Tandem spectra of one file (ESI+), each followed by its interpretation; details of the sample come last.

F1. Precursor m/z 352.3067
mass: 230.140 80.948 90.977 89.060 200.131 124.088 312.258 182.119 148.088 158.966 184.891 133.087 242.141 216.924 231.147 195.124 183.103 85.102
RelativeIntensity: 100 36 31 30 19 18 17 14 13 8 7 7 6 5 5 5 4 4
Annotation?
The ion is C18H42NO5+. This scan alone may not settle the call. Some main peaks are unassigned, so the spectrum may be mixed. tR 314 s.

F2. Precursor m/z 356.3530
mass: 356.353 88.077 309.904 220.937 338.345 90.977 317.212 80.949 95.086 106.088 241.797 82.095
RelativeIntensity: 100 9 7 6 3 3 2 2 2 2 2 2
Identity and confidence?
Ion formula probably C22H46NO2+. tR 318 s.

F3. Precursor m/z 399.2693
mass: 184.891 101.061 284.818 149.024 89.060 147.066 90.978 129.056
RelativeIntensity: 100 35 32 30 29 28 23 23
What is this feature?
No confident formula. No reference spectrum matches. tR 334 s.

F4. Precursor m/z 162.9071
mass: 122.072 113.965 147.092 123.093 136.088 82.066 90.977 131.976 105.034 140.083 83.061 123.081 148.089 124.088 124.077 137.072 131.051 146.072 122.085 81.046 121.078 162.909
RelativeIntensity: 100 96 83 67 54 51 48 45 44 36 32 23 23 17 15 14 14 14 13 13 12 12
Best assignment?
No confident formula. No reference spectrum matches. tR 335 s.

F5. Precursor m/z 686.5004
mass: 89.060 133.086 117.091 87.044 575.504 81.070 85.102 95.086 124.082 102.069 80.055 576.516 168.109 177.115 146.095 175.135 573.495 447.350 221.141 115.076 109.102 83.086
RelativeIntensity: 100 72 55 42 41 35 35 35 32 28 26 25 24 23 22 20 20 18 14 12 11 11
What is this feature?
No confident formula. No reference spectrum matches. tR 337 s.

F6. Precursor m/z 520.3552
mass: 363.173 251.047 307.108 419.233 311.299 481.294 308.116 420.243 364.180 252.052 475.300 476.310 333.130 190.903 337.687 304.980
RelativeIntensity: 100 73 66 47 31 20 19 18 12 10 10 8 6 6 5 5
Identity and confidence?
Tentatively bis(2,4-ditert-butylphenyl) ethyl phosphate, CCOP(=O)(Oc1ccc(C(C)(C)C)cc1C(C)(C)C)Oc1ccc(C(C)(C)C)cc1C(C)(C)C (C30H47O4P, [M+NH4]+). tR 362 s.
Annotated peaks: m/z 251.047 C12H12O4P+; m/z 307.108 C16H20O4P+; m/z 308.116 C16H21O4P+•; m/z 363.173 C20H28O4P+; m/z 364.180 C20H29O4P+•; m/z 419.233 C24H36O4P+; m/z 420.243 C24H37O4P+•
Candidates for C30H47O4P [M+NH4]+, with the chance of each: bis(2,4-ditert-butylphenyl) ethyl phosphate, CCOP(=O)(Oc1ccc(C(C)(C)C)cc1C(C)(C)C)Oc1ccc(C(C)(C)C)cc1C(C)(C)C 0.65; not listed 0.35

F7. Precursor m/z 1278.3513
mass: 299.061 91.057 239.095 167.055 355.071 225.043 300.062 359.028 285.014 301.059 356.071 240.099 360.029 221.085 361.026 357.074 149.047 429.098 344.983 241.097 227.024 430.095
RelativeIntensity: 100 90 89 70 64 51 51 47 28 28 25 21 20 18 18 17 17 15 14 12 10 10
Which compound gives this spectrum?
Likely siloxane background ion. tR 372 s.

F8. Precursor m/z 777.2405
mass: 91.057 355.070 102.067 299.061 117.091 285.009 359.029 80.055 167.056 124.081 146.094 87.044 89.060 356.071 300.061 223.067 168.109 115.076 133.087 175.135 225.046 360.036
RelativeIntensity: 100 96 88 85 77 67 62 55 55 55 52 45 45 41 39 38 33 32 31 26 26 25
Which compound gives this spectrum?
No confident formula. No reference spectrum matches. tR 381 s.

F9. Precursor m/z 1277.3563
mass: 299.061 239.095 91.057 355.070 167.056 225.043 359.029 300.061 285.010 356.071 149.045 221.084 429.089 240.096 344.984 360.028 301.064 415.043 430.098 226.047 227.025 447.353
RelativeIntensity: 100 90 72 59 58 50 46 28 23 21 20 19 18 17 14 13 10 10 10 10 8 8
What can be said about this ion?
Likely siloxane background ion. tR 392 s.

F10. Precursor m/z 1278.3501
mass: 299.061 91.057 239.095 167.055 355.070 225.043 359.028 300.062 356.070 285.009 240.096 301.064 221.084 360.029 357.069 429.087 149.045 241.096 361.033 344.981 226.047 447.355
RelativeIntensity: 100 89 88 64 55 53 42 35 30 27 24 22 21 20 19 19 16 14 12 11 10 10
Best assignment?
Likely siloxane background ion. tR 416 s.

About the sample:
Species: Zea mays
Acquired on: Q-Exactive
Preparation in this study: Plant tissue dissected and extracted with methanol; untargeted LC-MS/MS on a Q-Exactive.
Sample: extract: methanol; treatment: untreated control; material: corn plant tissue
Title: Corn-Bacillus Interaction V
Tags: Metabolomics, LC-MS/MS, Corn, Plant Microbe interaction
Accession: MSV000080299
